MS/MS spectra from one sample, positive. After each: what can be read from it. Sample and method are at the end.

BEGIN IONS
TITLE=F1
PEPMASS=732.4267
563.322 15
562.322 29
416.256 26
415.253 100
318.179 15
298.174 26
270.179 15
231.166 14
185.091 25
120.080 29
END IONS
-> C36H58N7O9+; most likely C36H57N7O9 as [M+H]+. No structure assigned. A better scan would help confirm this. RT = 4.2 min.
Annotated peaks: 318.179 C17H24N3O3+ | 270.179 C13H24N3O3+ | 185.091 C8H13N2O3+ | 120.080 C8H10N+

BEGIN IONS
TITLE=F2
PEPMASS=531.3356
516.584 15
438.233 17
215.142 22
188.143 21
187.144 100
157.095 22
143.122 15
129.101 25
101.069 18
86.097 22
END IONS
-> Small ions: 101.069 C4H9N2O+. RT = 4.3 min

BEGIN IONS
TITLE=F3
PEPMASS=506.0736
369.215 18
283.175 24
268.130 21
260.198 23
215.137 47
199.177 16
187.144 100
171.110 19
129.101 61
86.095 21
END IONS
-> Small ions: 86.095 C5H12N+. RT = 4.3 min

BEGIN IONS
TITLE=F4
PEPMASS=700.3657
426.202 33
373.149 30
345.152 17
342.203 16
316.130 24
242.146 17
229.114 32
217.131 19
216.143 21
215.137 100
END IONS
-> Ion formula probably C34H50N7O9+. This ion alone may not settle the call. RT = 4.4 min.
Annotated peaks: 426.202 C23H28N3O5+ | 242.146 C9H18N6O2+• | 229.114 C5H17N4O6+ | 217.131 C13H17N2O+ | 215.137 C10H19N2O3+

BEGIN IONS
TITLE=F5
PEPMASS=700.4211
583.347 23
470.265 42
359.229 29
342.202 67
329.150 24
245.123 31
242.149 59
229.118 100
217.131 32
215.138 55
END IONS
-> Ion formula probably C32H58N7O10+. RT = 4.4 min.
Annotated peaks: 470.265 C19H40N3O10+ | 245.123 C9H17N4O4+ | 242.149 C11H20N3O3+ | 217.131 C13H17N2O+ | 215.138 C10H19N2O3+

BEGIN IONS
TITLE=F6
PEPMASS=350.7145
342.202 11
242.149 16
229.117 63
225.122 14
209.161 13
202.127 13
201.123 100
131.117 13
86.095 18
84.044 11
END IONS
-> Small ions: 86.095 C5H12N+, 84.044 C4H6NO+. RT = 4.5 min

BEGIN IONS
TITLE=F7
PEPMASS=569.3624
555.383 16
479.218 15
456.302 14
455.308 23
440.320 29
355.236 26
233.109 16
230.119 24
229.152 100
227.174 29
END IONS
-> Ion formula probably C27H49N6O7+. A better scan would help confirm this. RT = 4.5 min.
Annotated peaks: 456.302 C23H42N3O6+ | 440.320 C22H42N5O4+ | 227.174 C12H23N2O2+

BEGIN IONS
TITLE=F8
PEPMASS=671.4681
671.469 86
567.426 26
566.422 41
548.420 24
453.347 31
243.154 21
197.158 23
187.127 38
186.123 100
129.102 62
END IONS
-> C33H63N6O8+; most likely C33H62N6O8 as [M+H]+. No structure assigned. A better scan would help confirm this. RT = 6.0 min.
Annotated peaks: 671.469 precursor | 567.426 C27H59N4O8+ | 566.422 C30H56N5O5+ | 548.420 C28H58N3O7+ | 453.347 C22H49N2O7+ | 243.154 C9H19N6O2+ | 186.123 C8H16N3O2+ | 129.102 C6H13N2O+

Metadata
Sample origin: Homo sapiens
Instrument: maXis
Preparation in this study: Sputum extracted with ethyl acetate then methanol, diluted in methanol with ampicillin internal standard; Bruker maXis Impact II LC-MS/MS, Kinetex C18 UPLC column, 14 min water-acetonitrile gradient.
Run details: method: Bruker maXis Impact II, C18 reversed-phase LC-MS/MS; material: sputum; clinical group: cystic fibrosis; extract: ethyl acetate and methanol
Dataset: Longitudinal CF Sputum Samples
